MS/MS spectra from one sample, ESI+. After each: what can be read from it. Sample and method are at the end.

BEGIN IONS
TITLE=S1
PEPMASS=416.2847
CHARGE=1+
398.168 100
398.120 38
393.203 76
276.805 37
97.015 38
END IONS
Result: Best ion formula, uncertain: C18H42NO9+. This scan alone may not settle the call. Observed at 192 s.

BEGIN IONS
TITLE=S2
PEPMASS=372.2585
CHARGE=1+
355.160 18
355.126 16
355.095 15
354.148 5
345.143 8
345.105 5
331.128 4
329.147 5
328.203 27
327.199 22 C14H31O8+ (loss of C2H7N)
327.129 14
313.117 9
311.134 5
311.095 6
301.114 5
299.099 5
283.173 7 C12H27O7+ (loss of C4H11NO)
240.153 5
239.149 6 C10H23O6+ (loss of C6H15NO2)
228.086 4
178.115 11
177.111 23 C8H17O4+ (loss of C8H21NO4)
134.089 29
133.085 100 C6H13O3+
107.070 6 C4H11O3+
90.062 15
89.059 77 C4H9O2+
END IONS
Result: Tentatively CCOCCOCCOCCOCCOCCOCCOCCO (C16H34O8, [M+NH4]+). Likely class: Organooxygen compounds. Observed at 175 s.
Candidates for C16H34O8 [M+NH4]+, with the chance of each: CCOCCOCCOCCOCCOCCOCCOCCO, p=0.52; OCCOCCOCCOCCCCOCCOCCOCCO, p=0.04; none of these, p=0.44

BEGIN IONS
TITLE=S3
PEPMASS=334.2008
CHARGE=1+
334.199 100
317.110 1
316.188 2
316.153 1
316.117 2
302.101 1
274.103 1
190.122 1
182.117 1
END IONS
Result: Ion formula C19H28NO4+; adduct and structure open. This scan alone may not settle the call. Observed at 200 s.

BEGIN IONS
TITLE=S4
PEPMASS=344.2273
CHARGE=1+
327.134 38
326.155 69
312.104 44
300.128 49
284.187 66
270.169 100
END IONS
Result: Best ion formula, uncertain: C14H34NO8+. This scan alone may not settle the call. Observed at 177 s.

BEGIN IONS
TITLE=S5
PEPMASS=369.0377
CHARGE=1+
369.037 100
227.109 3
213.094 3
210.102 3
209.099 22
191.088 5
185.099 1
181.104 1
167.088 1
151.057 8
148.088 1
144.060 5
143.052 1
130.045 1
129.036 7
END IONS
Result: Formula candidates: C16H18O4PS2+ 0.38; C17H18ClO3S2+ 0.10. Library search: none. Observed at 226 s.

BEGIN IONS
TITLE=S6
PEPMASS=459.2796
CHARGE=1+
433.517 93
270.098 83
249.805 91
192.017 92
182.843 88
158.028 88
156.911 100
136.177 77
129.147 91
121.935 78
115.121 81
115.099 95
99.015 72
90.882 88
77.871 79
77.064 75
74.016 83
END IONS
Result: Best ion formula, uncertain: C20H43O11+. This scan alone may not settle the call. Observed at 220 s.

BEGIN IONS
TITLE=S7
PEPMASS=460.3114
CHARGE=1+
442.152 46
326.101 31
249.126 28
150.092 31 C9H12NO+
133.085 100 C6H13O3+
89.060 64 C4H9O2+
72.937 31
END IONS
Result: Best ion formula, uncertain: C20H46NO10+. Likely class: Organooxygen compounds. This scan alone may not settle the call. Observed at 209 s.

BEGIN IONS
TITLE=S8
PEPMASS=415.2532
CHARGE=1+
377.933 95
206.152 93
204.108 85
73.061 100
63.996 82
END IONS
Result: Best ion formula, uncertain: C18H39O10+. This scan alone may not settle the call. Observed at 208 s.

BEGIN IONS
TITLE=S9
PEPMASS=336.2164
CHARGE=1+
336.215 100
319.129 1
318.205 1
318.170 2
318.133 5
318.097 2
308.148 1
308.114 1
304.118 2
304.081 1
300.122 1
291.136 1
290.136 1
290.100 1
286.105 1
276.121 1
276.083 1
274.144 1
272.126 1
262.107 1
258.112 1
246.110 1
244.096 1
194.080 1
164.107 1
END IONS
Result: Probably not a sample metabolite as such: calcium adduct ion, CaC13H34N3O4+. Observed at 199 s.

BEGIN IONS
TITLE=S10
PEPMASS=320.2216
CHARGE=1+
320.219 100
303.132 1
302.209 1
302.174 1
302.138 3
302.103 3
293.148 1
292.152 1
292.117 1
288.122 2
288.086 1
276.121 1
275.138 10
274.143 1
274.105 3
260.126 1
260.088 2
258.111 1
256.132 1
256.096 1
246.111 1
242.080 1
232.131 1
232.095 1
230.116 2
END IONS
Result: Best ion formula, uncertain: C19H30NO3+. Observed at 223 s.

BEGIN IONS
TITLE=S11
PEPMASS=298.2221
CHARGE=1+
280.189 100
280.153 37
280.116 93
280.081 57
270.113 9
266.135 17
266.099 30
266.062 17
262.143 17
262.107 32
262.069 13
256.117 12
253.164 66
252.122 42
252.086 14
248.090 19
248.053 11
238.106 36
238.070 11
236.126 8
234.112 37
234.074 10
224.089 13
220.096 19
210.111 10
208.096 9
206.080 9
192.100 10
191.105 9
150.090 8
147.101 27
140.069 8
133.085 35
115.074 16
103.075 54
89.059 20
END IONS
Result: Likely formula C13H28O6 ([M+NH4]+, ion C13H32NO6+). Observed at 180 s.

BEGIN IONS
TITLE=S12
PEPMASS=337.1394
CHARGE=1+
337.137 100 precursor
320.147 1
320.110 6 C16H18NO6+ (loss of NH3)
319.163 8
319.126 26 C16H19N2O5+ (loss of H2O)
319.090 5
309.144 1 C15H21N2O5+ (loss of CO)
309.112 2
305.147 6
305.111 16 C15H17N2O5+ (loss of CH4O)
302.100 2
301.114 3
293.148 3 C15H21N2O4+ (loss of CO2)
292.117 4 C15H18NO5+ (loss of CH3NO)
291.132 9
291.094 2
287.101 4 C15H15N2O4+ (loss of CH6O2)
277.116 7
276.121 2 C15H18NO4+ (loss of CH3NO2)
275.137 3
274.106 2 C15H16NO4+ (loss of CH5NO2)
273.117 2
263.106 2
261.122 2 C14H17N2O3+ (loss of C2H4O3)
260.090 1 C14H14NO4+ (loss of C2H7NO2)
259.108 6
249.121 1
248.127 2 C14H18NO3+ (loss of C2H3NO3)
247.142 1 C14H19N2O2+ (loss of C2H2O4)
246.111 1 C14H16NO3+ (loss of C2H5NO3)
245.116 1 C15H17O3+ (loss of CH4N2O3)
234.111 1 C13H16NO3+ (loss of C3H5NO3)
205.121 1 C13H17O2+ (loss of C3H4N2O4)
182.080 1 C9H12NO3+ (loss of C7H9NO3)
166.085 2 C9H12NO2+ (loss of C7H9NO4)
164.070 2 C9H10NO2+ (loss of C7H11NO4)
END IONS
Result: Best ion formula, uncertain: C16H21N2O6+. Observed at 172 s.

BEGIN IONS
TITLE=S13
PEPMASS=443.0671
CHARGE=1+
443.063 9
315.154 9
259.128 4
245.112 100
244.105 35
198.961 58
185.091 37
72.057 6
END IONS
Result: Formula candidates: C18H20ClN2O7S+ 0.17. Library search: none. Observed at 172 s.

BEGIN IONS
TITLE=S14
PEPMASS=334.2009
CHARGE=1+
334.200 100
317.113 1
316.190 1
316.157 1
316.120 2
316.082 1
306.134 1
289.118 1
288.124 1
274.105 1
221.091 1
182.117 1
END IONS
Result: Best ion formula, uncertain: C19H28NO4+. Observed at 182 s.

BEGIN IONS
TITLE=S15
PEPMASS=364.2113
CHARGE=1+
364.212 100 precursor
347.160 1
346.203 1
346.172 1
346.126 1
332.184 4 C19H26NO4+ (loss of CH4O)
318.133 1
304.154 1
END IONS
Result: Best ion formula, uncertain: C20H30NO5+. Observed at 185 s.

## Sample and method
Source given for the study: environmental samples
Instrument: LTQ Orbitrap Elite
Preparation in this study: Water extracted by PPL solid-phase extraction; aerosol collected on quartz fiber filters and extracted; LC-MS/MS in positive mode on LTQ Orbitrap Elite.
Extract: PPL solid-phase extraction
Setting: surf zone
Material: seawater or river water
Method: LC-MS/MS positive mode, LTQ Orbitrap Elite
Latitude and longitude as deposited: 32.63 N, 117.14 W
Project: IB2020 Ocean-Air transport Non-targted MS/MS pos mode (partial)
